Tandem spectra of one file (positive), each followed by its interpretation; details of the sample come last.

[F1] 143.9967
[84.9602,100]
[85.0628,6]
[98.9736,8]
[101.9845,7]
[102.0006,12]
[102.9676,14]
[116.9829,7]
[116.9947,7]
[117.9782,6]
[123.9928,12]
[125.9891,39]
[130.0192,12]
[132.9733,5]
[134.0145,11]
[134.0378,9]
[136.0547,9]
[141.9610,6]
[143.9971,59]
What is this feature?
Reads as inorganic or metal-containing ion. RT = 0.7 min

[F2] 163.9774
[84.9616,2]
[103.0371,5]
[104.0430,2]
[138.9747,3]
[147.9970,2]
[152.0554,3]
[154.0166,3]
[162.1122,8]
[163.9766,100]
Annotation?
Ion formula probably C2H7KNO3S+. Another ion of the same compound would help confirm this. RT = 0.3 min

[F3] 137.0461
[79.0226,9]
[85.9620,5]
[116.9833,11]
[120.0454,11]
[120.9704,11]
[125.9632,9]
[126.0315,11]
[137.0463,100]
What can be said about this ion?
Ion formula probably C5H5N4O+. A better scan would help confirm this. RT = 0.7 min

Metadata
Sample origin: Mus musculus
Instrument: maXis
Health: autism spectrum disorder model
Study: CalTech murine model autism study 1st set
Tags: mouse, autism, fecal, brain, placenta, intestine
